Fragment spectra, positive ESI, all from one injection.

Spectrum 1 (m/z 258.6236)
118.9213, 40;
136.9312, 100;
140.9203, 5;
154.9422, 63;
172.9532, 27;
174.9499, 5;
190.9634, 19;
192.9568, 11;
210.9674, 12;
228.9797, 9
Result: Likely inorganic or metal-containing ion. Confidence 0.80. RT = 6.7 min

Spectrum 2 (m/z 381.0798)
138.0544, 2;
201.0142, 7;
203.0530, 29 [C6H12NaO6+];
205.0695, 4;
219.0258, 9 [C9H8NaO5+];
221.0263, 2 [C5H10NaO8+];
381.0788, 100 [C15H18NaO10+ (precursor)]
Result: Likely formula C15H18O10 ([M+Na]+, ion C15H18NaO10+). A better scan would help confirm this. Confidence 0.72. RT = 0.2 min

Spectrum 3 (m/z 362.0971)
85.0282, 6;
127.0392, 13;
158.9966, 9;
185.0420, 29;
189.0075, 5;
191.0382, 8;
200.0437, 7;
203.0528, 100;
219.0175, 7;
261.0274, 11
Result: By mass alone: 127.0392 C6H7O3+, 85.0282 C4H5O2+. RT = 0.5 min

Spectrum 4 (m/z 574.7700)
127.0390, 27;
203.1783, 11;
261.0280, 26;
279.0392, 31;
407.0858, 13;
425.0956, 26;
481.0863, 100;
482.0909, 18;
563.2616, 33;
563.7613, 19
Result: By mass alone: 127.0390 C6H7O3+. RT = 6.1 min

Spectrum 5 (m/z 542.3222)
86.0962, 8 [C5H12N+];
104.1064, 3;
146.9817, 100 [C2H5NaO4P+];
337.2742, 62 [C21H37O3+];
338.2778, 19;
359.2575, 7 [C23H35O3+];
483.2483, 62 [C23H41NaO7P+ (loss of C3H9N)];
484.2510, 17;
542.3223, 25 [C26H50NNaO7P+ (precursor)]
Result: Likely formula C26H50NO7P ([M+Na]+, ion C26H50NNaO7P+). Likely class: Glycerophospholipids. Confidence 1.00. RT = 6.8 min

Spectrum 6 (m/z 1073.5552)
147.0644, 8 [C6H11O4+];
203.1799, 6 [C15H23+];
217.1942, 10 [C16H25+];
405.3530, 21 [C30H45+];
406.3552, 7;
423.3624, 100 [C30H47O+];
424.3652, 33;
581.3817, 7;
599.3942, 12 [C36H55O7+];
1069.5457, 9
Result: Likely formula C53H84O22 ([M+H]+, ion C53H85O22+). Confidence 0.81. RT = 5.8 min

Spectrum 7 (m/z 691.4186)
123.0407, 9 [C5H8NaO2+];
184.0736, 12;
217.1578, 3;
235.1673, 3;
257.1509, 100 [C15H22NaO2+];
258.1556, 20;
275.1620, 15 [C15H24NaO3+];
357.2038, 95 [C20H30NaO4+];
358.2064, 23
Result: Ion formula probably C40H60NaO8+. Likely class: Prenol lipids. Confidence 0.82. RT = 7.2 min

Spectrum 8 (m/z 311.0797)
164.0255, 100 [C9H7ClN+];
165.0313, 7;
166.0226, 32;
177.0327, 6;
178.0418, 4 [C10H9ClN+];
205.0521, 19 [C11H10ClN2+];
207.0511, 4;
251.0579, 84 [C12H12ClN2O2+ (loss of C2H4O2)];
252.0609, 6;
253.0569, 18
Result: Ion formula probably C14H16ClN2O4+. Confidence 0.62. RT = 4.2 min

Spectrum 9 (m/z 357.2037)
119.0859, 30 [C9H11+];
121.1018, 22 [C9H13+];
133.1041, 15;
147.1159, 20 [C11H15+];
157.0993, 16;
175.1109, 17 [C12H15O+];
175.1490, 26 [C13H19+];
189.1628, 33;
217.1590, 20 [C15H21O+];
257.1512, 100 [C15H22NaO2+]
Result: Likely formula C20H30O4 ([M+Na]+, ion C20H30NaO4+). Confidence 0.89. RT = 7.1 min.
Possible structures for C20H30O4 [M+Na]+ (probability): 0.18 Crispanone, CC=C(C)C(=O)OC1C=C(C)CCC2(O)C(C(C)C)CC(=O)C12C; 0.09 Lapidine, CC=C(C)C(=O)OC1CC(C)=CC(=O)C2(C)CCC(O)(C(C)C)C12; 0.73 something else

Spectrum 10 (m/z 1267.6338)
145.0493, 25 [C6H9O4+];
147.0652, 19 [C6H11O4+];
163.0600, 48 [C6H11O5+];
309.1183, 14 [C12H21O9+];
325.1128, 20 [C12H21O10+];
405.3524, 20 [C30H45+];
423.3624, 100 [C30H47O+];
424.3655, 31;
441.3724, 39 [C30H49O2+];
599.3942, 15
Result: Tentatively CC1OC(OC2C(OC3C(OC4CCC5(C)C(CCC6(C)C5CC=C5C7CC(C)(C)CC(OC8OC(CO)C(O)C(O)C8OC8OC(CO)C(O)C(O)C8O)C7(C)CCC56C)C4(C)CO)OC(C(=O)O)C(O)C3O)OC(CO)C(O)C2O)C(O)C(O)C1O or a related isomer (C60H98O28, [M+H]+). Likely class: Prenol lipids. Confidence 0.51. RT = 4.5 min

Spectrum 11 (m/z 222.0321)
117.0575, 100 [C8H7N+•];
141.0575, 14 [C10H7N+•];
143.0732, 43 [C10H9N+•];
152.0257, 67 [C8H7ClN+ (loss of C3H2O2)];
154.0235, 18;
176.0258, 21 [C10H7ClN+ (loss of CH2O2)];
177.0308, 16;
180.0213, 99 [C9H7ClNO+ (loss of C2H2O)];
181.0225, 7;
182.0167, 20
Result: Likely formula C11H8ClNO2 ([M+H]+, ion C11H9ClNO2+). Likely class: Indoles and derivatives. Confidence 0.86. RT = 3.4 min

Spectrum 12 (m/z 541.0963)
293.0429, 100 [C15H10NaO5+];
294.0460, 17;
455.0910, 15;
456.1053, 4;
457.1062, 4;
523.0908, 3;
541.0953, 16 [C24H22NaO13+ (precursor)]
Result: Likely O=C(O)CC(=O)OCC1OC(Oc2cc(O)c3c(=O)cc(-c4ccc(O)cc4)oc3c2)C(O)C(O)C1O or a close isomer (C24H22O13, [M+Na]+). Confidence 0.80. RT = 4.5 min.
Possible structures for C24H22O13 [M+Na]+ (probability): 0.26 O=C(O)CC(=O)OCC1OC(Oc2cc(O)c3c(=O)cc(-c4ccc(O)cc4)oc3c2)C(O)C(O)C1O; 0.05 Malonylgenistin, O=C(O)CC(=O)OCC1OC(Oc2cc(O)c3c(=O)c(-c4ccc(O)cc4)coc3c2)C(O)C(O)C1O; 0.69 something else

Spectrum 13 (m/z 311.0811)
92.0497, 22 [C6H6N+];
108.0445, 40 [C6H6NO+];
154.0605, 10 [C6H8N3O2+];
155.0686, 7;
156.0110, 37 [C6H6NO2S+];
156.0766, 100 [C6H10N3O2+];
173.0586, 10;
218.0220, 10;
245.1033, 10 [C12H13N4O2+ (loss of H2O2S)];
311.0814, 16 [C12H15N4O4S+ (precursor)]
Result: Likely Sulfadimethoxine, COc1cc(NS(=O)(=O)c2ccc(N)cc2)nc(OC)n1 (C12H14N4O4S, [M+H]+). Likely class: Benzene and substituted derivatives. Confidence 0.79. RT = 4.5 min.
Possible structures for C12H14N4O4S [M+H]+ (probability): 0.79 Sulfadimethoxine, COc1cc(NS(=O)(=O)c2ccc(N)cc2)nc(OC)n1; 0.09 sulphamoprine, COc1cc(OC)nc(NS(=O)(=O)c2ccc(N)cc2)n1; 0.05 Sulfadoxine, COc1ncnc(NS(=O)(=O)c2ccc(N)cc2)c1OC; 0.07 something else

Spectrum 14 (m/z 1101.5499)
129.0536, 7;
141.0179, 9 [C6H5O4+];
147.0652, 8 [C6H11O4+];
203.1800, 7 [C15H23+];
217.1947, 8 [C16H25+];
405.3510, 21 [C30H45+];
423.3613, 100 [C30H47O+];
424.3652, 30;
581.3847, 8;
599.3940, 11
Result: Ion formula probably C54H85O23+. Confidence 0.84. RT = 5.7 min

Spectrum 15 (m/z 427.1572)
110.0717, 3;
185.0414, 2 [C6H10NaO5+];
203.0508, 2;
247.0927, 6;
265.1055, 17 [C12H18NaO5+];
266.1070, 4;
356.1795, 2;
427.1568, 100 [C18H28NaO10+ (precursor)]
Result: Ion formula probably C18H28NaO10+. Confidence 0.71. RT = 3.5 min

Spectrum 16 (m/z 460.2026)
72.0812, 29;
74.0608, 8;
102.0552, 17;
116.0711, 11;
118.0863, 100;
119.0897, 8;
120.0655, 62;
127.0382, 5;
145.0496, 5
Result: Formula candidates: C17H34NO13+ (73% of fragment height). Under C17H34NO13+: fragment formulas: 145.0496 C6H9O4+, 127.0382 C6H7O3+. RT = 0.3 min

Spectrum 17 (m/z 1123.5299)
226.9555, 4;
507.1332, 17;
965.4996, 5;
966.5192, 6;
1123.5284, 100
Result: Ion formula probably C54H84NaO23+. A better scan would help confirm this. Confidence 0.69. RT = 5.7 min.
Possible structures for C54H84O23 [M+Na]+ (probability): 0.15 Sodium aescinate, CC(=O)OC(C)C(C)C(=O)OCC12C3CC4(C)C(=CCC5C6(C)CCC(OC7OC(C(=O)O)C(OC8OC(CO)C(O)C(O)C8O)C(O)C7OC7OCC(O)C(O)C7O)C(C)(CO)C6CCC54C)C1CC(C)(C)C(O3)C2O; 0.06 Escin IIa, CC=C(C)C(=O)OC1C(OC(C)=O)C2(CO)C(O)CC3(C)C(=CCC4C5(C)CCC(OC6OC(C(=O)O)C(OC7OC(CO)C(O)C(O)C7O)C(O)C6OC6OCC(O)C(O)C6O)C(C)(CO)C5CCC43C)C2CC1(C)C; 0.79 something else

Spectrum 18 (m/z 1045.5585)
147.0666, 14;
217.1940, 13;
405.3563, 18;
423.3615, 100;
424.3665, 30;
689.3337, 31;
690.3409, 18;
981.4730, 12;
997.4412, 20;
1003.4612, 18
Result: Composition C52H85O21+; not identified further. A better scan would help confirm this. RT = 5.8 min

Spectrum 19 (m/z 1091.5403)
331.1134, 2;
445.1378, 4;
507.1240, 9 [C34H19O5+];
508.1315, 3 [C34H20O5+•];
1089.5193, 3;
1091.5381, 100 [C54H84NaO21+ (precursor)]
Result: Likely Soyasaponin bg, CC1=C(O)C(=O)CC(OC2CC(C)(C)CC3C4=CCC5C6(C)CCC(OC7OC(C(=O)O)C(O)C(O)C7OC7OC(CO)C(O)C(O)C7OC7OC(C)C(O)C(O)C7O)C(C)(CO)C6CCC5(C)C4(C)CCC23C)O1 or a close isomer (C54H84O21, [M+Na]+). Likely class: Prenol lipids. Confidence 0.86. RT = 6.2 min.
Possible structures for C54H84O21 [M+Na]+ (probability): 0.86 Soyasaponin bg, CC1=C(O)C(=O)CC(OC2CC(C)(C)CC3C4=CCC5C6(C)CCC(OC7OC(C(=O)O)C(O)C(O)C7OC7OC(CO)C(O)C(O)C7OC7OC(C)C(O)C(O)C7O)C(C)(CO)C6CCC5(C)C4(C)CCC23C)O1; 0.14 something else

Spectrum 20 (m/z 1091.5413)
85.0282, 2 [C4H5O2+];
127.0386, 3 [C6H7O3+];
129.0551, 3 [C6H9O3+];
145.0494, 5 [C6H9O4+];
423.3618, 5 [C30H47O+];
507.1322, 11 [C18H28NaO15+];
508.1365, 2;
963.4620, 3 [C49H71O19+];
964.4632, 2;
1091.5406, 100 [C54H84NaO21+ (precursor)]
Result: Likely Soyasaponin bg, CC1=C(O)C(=O)CC(OC2CC(C)(C)CC3C4=CCC5C6(C)CCC(OC7OC(C(=O)O)C(O)C(O)C7OC7OC(CO)C(O)C(O)C7OC7OC(C)C(O)C(O)C7O)C(C)(CO)C6CCC5(C)C4(C)CCC23C)O1 or a close isomer (C54H84O21, [M+Na]+). Likely class: Prenol lipids. Confidence 0.79. RT = 6.1 min.
Possible structures for C54H84O21 [M+Na]+ (probability): 0.79 Soyasaponin bg, CC1=C(O)C(=O)CC(OC2CC(C)(C)CC3C4=CCC5C6(C)CCC(OC7OC(C(=O)O)C(O)C(O)C7OC7OC(CO)C(O)C(O)C7OC7OC(C)C(O)C(O)C7O)C(C)(CO)C6CCC5(C)C4(C)CCC23C)O1; 0.21 something else

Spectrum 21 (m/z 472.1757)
112.0396, 11 [C5H6NO2+];
130.0493, 100 [C5H8NO3+];
159.1121, 16 [C7H15N2O2+];
163.0753, 33 [C10H11O2+];
164.0807, 17;
167.0162, 20 [C8H7O2S+];
197.0638, 53 [C10H13O2S+];
223.0753, 10;
240.1045, 27 [C12H18NO2S+];
343.1320, 17 [C15H23N2O5S+]
Result: Tentatively CC(C)(C)c1cc(O)c(SCC(NC(=O)CCC(N)C(=O)O)C(=O)NCC(=O)O)cc1O or a related isomer (C20H29N3O8S, [M+H]+). Likely class: Carboxylic acids and derivatives. Confidence 0.50. RT = 4.1 min.
Possible structures for C20H29N3O8S [M+H]+ (probability): 0.12 CC(C)(C)c1cc(O)c(SCC(NC(=O)CCC(N)C(=O)O)C(=O)NCC(=O)O)cc1O; 0.88 something else

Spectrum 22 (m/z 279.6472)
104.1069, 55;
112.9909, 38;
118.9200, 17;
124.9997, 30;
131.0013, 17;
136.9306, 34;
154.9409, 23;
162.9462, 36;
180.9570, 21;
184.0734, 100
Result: Likely inorganic or metal-containing ion. A better scan would help confirm this. Confidence 0.77. RT = 6.9 min

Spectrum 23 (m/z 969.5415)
141.0186, 12 [C6H5O4+];
147.0639, 13;
159.0278, 9;
201.1641, 13 [C15H21+];
203.1794, 10 [C15H23+];
365.3230, 13;
405.3513, 20 [C30H45+];
423.3634, 100 [C30H47O+];
424.3684, 58;
467.3888, 10 [C32H51O2+]
Result: Likely formula C50H80O18 ([M+H]+, ion C50H81O18+). Confidence 0.75. RT = 7.3 min

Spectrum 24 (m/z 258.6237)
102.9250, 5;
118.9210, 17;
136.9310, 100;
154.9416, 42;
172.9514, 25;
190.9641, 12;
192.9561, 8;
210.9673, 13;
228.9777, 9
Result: Likely inorganic or metal-containing ion. Confidence 0.80. RT = 6.8 min

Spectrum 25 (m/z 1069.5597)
127.0389, 7 [C6H7O3+];
145.0493, 26 [C6H9O4+];
217.1951, 9 [C16H25+];
405.3518, 21 [C30H45+];
406.3556, 7;
423.3623, 100 [C30H47O+];
424.3654, 31;
567.4036, 15;
581.3842, 7;
599.3929, 9 [C36H55O7+]
Result: Likely Soyasaponin bg, CC1=C(O)C(=O)CC(OC2CC(C)(C)CC3C4=CCC5C6(C)CCC(OC7OC(C(=O)O)C(O)C(O)C7OC7OC(CO)C(O)C(O)C7OC7OC(C)C(O)C(O)C7O)C(C)(CO)C6CCC5(C)C4(C)CCC23C)O1 or a close isomer (C54H84O21, [M+H]+). Confidence 0.72. RT = 6.1 min.
Possible structures for C54H84O21 [M+H]+ (probability): 0.72 Soyasaponin bg, CC1=C(O)C(=O)CC(OC2CC(C)(C)CC3C4=CCC5C6(C)CCC(OC7OC(C(=O)O)C(O)C(O)C7OC7OC(CO)C(O)C(O)C7OC7OC(C)C(O)C(O)C7O)C(C)(CO)C6CCC5(C)C4(C)CCC23C)O1; 0.28 something else

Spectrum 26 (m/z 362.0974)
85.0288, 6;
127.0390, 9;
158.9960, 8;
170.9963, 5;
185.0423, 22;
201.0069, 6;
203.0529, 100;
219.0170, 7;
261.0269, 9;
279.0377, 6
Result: By mass alone: 127.0390 C6H7O3+, 85.0288 C4H5O2+. RT = 0.4 min

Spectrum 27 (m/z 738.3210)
184.0729, 7;
524.2457, 5;
525.2506, 4;
534.2141, 3;
552.2424, 42 [C26H35N5NaO7+];
553.2457, 16;
554.2521, 6;
644.0039, 8;
738.3218, 100 [C37H45N7NaO8+ (precursor)]
Result: Ion formula probably C37H45N7NaO8+. A better scan would help confirm this. Confidence 0.72. RT = 5.6 min

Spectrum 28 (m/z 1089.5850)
141.0197, 10;
147.0644, 12 [C6H11O4+];
159.0303, 10;
163.0598, 13 [C6H11O5+];
405.3549, 19;
423.3638, 100 [C30H47O+];
424.3663, 33;
425.3765, 8 [C30H49O+];
441.3738, 8 [C30H49O2+];
599.3926, 9 [C36H55O7+]
Result: Tentatively CC1OC(OC2C(OC3C(OC4CCC5(C)C(CCC6(C)C5CC=C5C7CC(C)(C)CC(OC8OC(C)C(O)C(O)C8O)C7(C)CCC56C)C4(C)CO)OC(C(=O)O)C(O)C3O)OC(CO)C(O)C2O)C(O)C(O)C1O or a related isomer (C54H88O22, [M+H]+). Confidence 0.52. RT = 5.1 min.
Possible structures for C54H88O22 [M+H]+ (probability): 0.32 CC1OC(OC2C(OC3C(OC4CCC5(C)C(CCC6(C)C5CC=C5C7CC(C)(C)CC(OC8OC(C)C(O)C(O)C8O)C7(C)CCC56C)C4(C)CO)OC(C(=O)O)C(O)C3O)OC(CO)C(O)C2O)C(O)C(O)C1O; 0.68 something else

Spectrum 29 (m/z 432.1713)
85.0283, 13 [C4H5O2+];
90.0551, 100;
91.0576, 5;
97.0290, 10 [C5H5O2+];
99.0431, 3;
101.0231, 3;
115.0376, 4;
127.0394, 50 [C6H7O3+];
145.0496, 22 [C6H9O4+];
163.0592, 7 [C6H11O5+]
Result: Ion formula probably C15H30NO13+. Confidence 0.58. RT = 0.3 min

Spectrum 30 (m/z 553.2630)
70.0646, 3 [C4H8N+];
129.1057, 3;
145.0540, 3;
373.2027, 11;
374.2091, 2;
391.1633, 3 [C21H24N2NaO4+];
391.2096, 64;
392.2136, 11;
393.2147, 3;
553.2624, 100 [C27H38N4NaO7+ (precursor)]
Result: Ion formula probably C27H38N4NaO7+. This ion alone may not settle the call. Confidence 0.75. RT = 3.9 min

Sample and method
Source given for the study: food metagenome
Acquired on: maXis
Extract: ethanol
Method: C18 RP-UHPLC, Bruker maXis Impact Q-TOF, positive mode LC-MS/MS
Material: food and beverage
Project: Global Foodomics dataset 3500
Keywords: food
